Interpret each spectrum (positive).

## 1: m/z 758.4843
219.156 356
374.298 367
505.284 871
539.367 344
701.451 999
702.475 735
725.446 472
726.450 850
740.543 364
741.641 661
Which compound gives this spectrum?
Ion formula probably C44H64N5O6+. Another ion of the same compound would help confirm this. RT = 643 s.
Peaks: 505.284: C29H37N4O4+; 701.451: C43H61N2O6+

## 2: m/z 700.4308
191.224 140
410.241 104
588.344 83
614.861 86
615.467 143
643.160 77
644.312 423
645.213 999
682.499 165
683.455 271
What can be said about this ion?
Ion formula probably C42H58N3O6+. Another ion of the same compound would help confirm this. Some main peaks are unassigned, so the spectrum may be mixed. RT = 648 s

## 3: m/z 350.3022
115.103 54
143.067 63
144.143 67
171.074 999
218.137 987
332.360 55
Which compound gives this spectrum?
Composition C20H41NNaO2+; not identified further. Another ion of the same compound would help confirm this. RT = 649 s

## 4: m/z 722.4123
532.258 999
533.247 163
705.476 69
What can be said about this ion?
[M+Na]+ of C42H57N3O6; best candidate, uncertain: Antioxidant TH-1790, Cc1cc(C(C)(C)C)c(O)c(C)c1Cn1c(=O)n(Cc2c(C)cc(C(C)(C)C)c(O)c2C)c(=O)n(Cc2c(C)cc(C(C)(C)C)c(O)c2C)c1=O. This scan alone may not settle the call. RT = 653 s.
Ranked candidates for C42H57N3O6 [M+Na]+: Antioxidant TH-1790, Cc1cc(C(C)(C)C)c(O)c(C)c1Cn1c(=O)n(Cc2c(C)cc(C(C)(C)C)c(O)c2C)c(=O)n(Cc2c(C)cc(C(C)(C)C)c(O)c2C)c1=O 0.52; CCc1cc(Cn2c(=O)n(Cc3cc(CC)c(O)c(C(C)(C)C)c3)c(=O)n(Cc3cc(CC)c(O)c(C(C)(C)C)c3)c2=O)cc(C(C)(C)C)c1O 0.03; CC(C)c1cc(Cn2c(=O)n(Cc3cc(C(C)C)c(O)c(C(C)C)c3)c(=O)n(Cc3cc(C(C)C)c(O)c(C(C)C)c3)c2=O)cc(C(C)C)c1O 0.03; other 0.42
Peaks: 532.258: C32H35N3NaO3+; 533.247: C32H34N2NaO4+

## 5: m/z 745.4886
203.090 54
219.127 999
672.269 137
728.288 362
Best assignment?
Tentatively CC(C)(C)c1cc(O)ccc1Cn1c(=O)n(Cc2cc(C(C)(C)C)c(O)c(C(C)(C)C)c2)c(=O)n(Cc2cc(C(C)(C)C)c(O)c(C(C)(C)C)c2)c1=O or a related isomer (C44H61N3O6, [M+NH4]+). Another ion of the same compound would help confirm this. RT = 672 s

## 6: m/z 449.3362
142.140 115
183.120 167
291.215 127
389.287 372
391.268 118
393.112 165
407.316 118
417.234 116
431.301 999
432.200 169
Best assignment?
Ion formula probably C26H45N2O4+. This scan alone may not settle the call. RT = 673 s

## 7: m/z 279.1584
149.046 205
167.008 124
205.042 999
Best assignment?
Composition C16H23O4+; not identified further. This scan alone may not settle the call. Some main peaks are unassigned, so the spectrum may be mixed. RT = 684 s

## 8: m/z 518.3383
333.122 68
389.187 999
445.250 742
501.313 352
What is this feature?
Ion formula probably C30H49NO4P+. Another ion of the same compound would help confirm this. RT = 684 s.
Peaks: 333.122: C18H22O4P+; 389.187: C22H30O4P+; 445.250: C26H38O4P+; 501.313: C30H46O4P+

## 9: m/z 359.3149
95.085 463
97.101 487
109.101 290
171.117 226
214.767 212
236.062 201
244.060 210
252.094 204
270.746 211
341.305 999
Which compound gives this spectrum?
Probably MG 18:0, C21H42O4, as [M+H]+. RT = 707 s.
Peaks: 95.085: C7H11+; 97.101: C7H13+; 109.101: C8H13+; 341.305: C21H41O3+

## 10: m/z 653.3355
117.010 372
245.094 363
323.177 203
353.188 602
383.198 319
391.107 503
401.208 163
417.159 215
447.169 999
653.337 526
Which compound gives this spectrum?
Ion formula probably C34H55O8P2+. RT = 709 s.
Peaks: 245.094: C11H18O4P+; 383.198: C20H32O5P+; 391.107: C16H25O7P2+; 447.169: C20H33O7P2+; 653.337: C34H55O8P2+ precursor

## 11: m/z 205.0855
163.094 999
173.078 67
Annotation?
Ion formula probably C12H13O3+. This scan alone may not settle the call. Some main peaks are unassigned, so the spectrum may be mixed. RT = 711 s

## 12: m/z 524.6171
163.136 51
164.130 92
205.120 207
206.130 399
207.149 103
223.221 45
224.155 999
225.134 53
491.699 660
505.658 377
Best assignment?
Reads as inorganic or metal-containing ion. This scan alone may not settle the call. RT = 714 s

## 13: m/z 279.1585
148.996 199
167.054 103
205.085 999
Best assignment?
Ion formula probably C16H23O4+. RT = 723 s.
Peaks: 205.085: C12H13O3+

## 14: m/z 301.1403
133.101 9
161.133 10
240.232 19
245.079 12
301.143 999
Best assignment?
Ion formula probably C16H22NaO4+. RT = 724 s.
Ranked candidates for C16H22O4 [M+Na]+: Dibutyl phthalate, CCCCOC(=O)c1ccccc1C(=O)OCCCC 0.36; other 0.64
Peaks: 133.101: C10H13+; 161.133: C12H17+; 245.079: C12H14NaO4+; 301.143: C16H22NaO4+ precursor

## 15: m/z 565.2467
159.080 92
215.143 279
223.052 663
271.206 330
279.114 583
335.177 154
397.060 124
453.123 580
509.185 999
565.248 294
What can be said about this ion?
Ion formula probably C29H43O7P2+. RT = 728 s.
Peaks: 159.080: C11H11O+; 215.143: C15H19O+; 271.206: C19H27O+; 397.060: C17H19O7P2+; 453.123: C21H27O7P2+; 509.185: C25H35O7P2+; 565.248: C29H43O7P2+ precursor

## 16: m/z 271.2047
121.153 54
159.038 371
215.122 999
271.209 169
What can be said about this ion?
Composition C19H27O+; not identified further. This scan alone may not settle the call. Some main peaks are unassigned, so the spectrum may be mixed. RT = 733 s

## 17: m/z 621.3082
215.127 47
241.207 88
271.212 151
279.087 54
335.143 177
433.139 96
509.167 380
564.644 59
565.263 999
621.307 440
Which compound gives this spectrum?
Composition C33H51O7P2+; not identified further. This scan alone may not settle the call. RT = 735 s

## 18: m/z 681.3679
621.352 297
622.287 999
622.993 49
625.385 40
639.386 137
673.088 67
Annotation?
Precursor loses C2H4O2 to 621.352. Candidate ion formulas, none certain: C32H57O15+ (50% of fragment height). RT = 737 s

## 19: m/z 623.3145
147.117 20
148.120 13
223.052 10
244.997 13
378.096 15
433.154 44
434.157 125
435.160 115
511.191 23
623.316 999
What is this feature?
Ion formula probably C33H51O7P2+. The selected precursor is its M+2 isotope peak. RT = 739 s

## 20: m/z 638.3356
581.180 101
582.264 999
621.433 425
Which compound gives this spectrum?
Composition C33H54NO7P2+; not identified further. Another ion of the same compound would help confirm this. Some main peaks are unassigned, so the spectrum may be mixed. RT = 746 s

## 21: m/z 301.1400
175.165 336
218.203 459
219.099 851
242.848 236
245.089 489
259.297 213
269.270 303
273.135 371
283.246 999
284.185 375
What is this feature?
Composition C16H22NaO4+; not identified further. This scan alone may not settle the call. RT = 751 s

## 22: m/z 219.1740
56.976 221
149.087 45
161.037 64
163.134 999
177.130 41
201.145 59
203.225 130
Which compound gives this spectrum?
Ion formula probably C15H23O+. This scan alone may not settle the call. Some main peaks are unassigned, so the spectrum may be mixed. RT = 758 s

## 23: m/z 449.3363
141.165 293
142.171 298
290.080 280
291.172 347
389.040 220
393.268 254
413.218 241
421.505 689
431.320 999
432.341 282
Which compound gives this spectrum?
Ion formula probably C26H45N2O4+. RT = 786 s

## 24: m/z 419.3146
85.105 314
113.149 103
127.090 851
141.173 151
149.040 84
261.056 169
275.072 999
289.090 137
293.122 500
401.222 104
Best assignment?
Ion formula probably C26H43O4+. This scan alone may not settle the call. Some main peaks are unassigned, so the spectrum may be mixed. RT = 788 s

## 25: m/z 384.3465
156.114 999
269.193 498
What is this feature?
Composition C23H46NO3+; not identified further. This scan alone may not settle the call. RT = 794 s

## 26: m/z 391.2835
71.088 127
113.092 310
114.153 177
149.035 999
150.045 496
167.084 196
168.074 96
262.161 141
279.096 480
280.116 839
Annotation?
Ion formula probably C24H39O4+. This scan alone may not settle the call. Some main peaks are unassigned, so the spectrum may be mixed. RT = 795 s

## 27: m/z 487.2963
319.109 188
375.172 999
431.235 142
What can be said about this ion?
[M+H]+ of C29H43O4P; best candidate, uncertain: CC(C)(C)c1cc2c(c(C(C)(C)C)c1)OP(=O)(O)Oc1c(cc(C(C)(C)C)cc1C(C)(C)C)C2. Likely class: Organic phosphoric acids and derivatives. RT = 812 s.
Ranked candidates for C29H43O4P [M+H]+: CC(C)(C)c1cc2c(c(C(C)(C)C)c1)OP(=O)(O)Oc1c(cc(C(C)(C)C)cc1C(C)(C)C)C2 0.54; CC(C)(C)c1ccc2c(C(C)(C)C)c1Cc1c(C(C)(C)C)ccc(c1C(C)(C)C)OP(=O)(O)O2 0.04; COP1(=O)Oc2c(cc(C(C)(C)C)cc2C(C)(C)C)-c2cc(C(C)(C)C)cc(C(C)(C)C)c2O1 0.04; CC(C)(C)c1cc2c(c(C(C)(C)C)c1)Cc1c(cc(C(C)(C)C)cc1C(C)(C)C)OP(=O)(O)O2 0.04; other 0.34
Peaks: 319.109: C17H20O4P+; 375.172: C21H28O4P+; 431.235: C25H36O4P+

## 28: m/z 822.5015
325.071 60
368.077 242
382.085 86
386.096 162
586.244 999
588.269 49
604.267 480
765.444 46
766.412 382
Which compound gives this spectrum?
Ion formula probably C48H69N3NaO7+. This scan alone may not settle the call. Some main peaks are unassigned, so the spectrum may be mixed. RT = 826 s

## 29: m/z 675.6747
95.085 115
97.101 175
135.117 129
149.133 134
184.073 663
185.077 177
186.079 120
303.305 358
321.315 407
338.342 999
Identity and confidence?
Possibly a dimer of the ion at 338.342. Fragments with one fitting formula: 149.133 C11H17+, 97.101 C7H13+. RT = 831 s

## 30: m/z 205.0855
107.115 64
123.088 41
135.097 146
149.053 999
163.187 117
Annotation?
Composition C12H13O3+; not identified further. This scan alone may not settle the call. Some main peaks are unassigned, so the spectrum may be mixed. RT = 833 s

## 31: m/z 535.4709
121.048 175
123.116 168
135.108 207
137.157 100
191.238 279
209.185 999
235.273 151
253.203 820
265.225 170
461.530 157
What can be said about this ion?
Composition C34H63O4+; not identified further. This scan alone may not settle the call. RT = 834 s

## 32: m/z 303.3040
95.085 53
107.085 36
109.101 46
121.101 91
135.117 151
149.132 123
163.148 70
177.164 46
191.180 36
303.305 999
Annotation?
Ion formula probably C22H39+. RT = 835 s.
Peaks: 95.085: C7H11+; 107.085: C8H11+; 109.101: C8H13+; 121.101: C9H13+; 135.117: C10H15+; 149.132: C11H17+; 163.148: C12H19+; 177.164: C13H21+; 191.180: C14H23+; 303.305: C22H39+ precursor

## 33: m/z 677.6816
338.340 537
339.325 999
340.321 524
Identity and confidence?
Ion formula probably C44H87N2O2+. The selected precursor is its M+2 isotope peak. RT = 836 s

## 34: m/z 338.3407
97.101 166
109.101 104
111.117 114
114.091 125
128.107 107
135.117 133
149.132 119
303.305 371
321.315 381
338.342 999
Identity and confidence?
Ion formula probably C22H44NO+. RT = 837 s.
Peaks: 97.101: C7H13+; 109.101: C8H13+; 111.117: C8H15+; 114.091: C6H12NO+; 128.107: C7H14NO+; 135.117: C10H15+; 149.132: C11H17+; 303.305: C22H39+; 321.315: C22H41O+; 338.342: C22H44NO+ precursor

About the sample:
Source: Homo sapiens
MS platform: LTQ Velos ETD
Clinical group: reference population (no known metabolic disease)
Material: cerebrospinal fluid
Method: lipidomics LC-MS/MS positive mode
Title: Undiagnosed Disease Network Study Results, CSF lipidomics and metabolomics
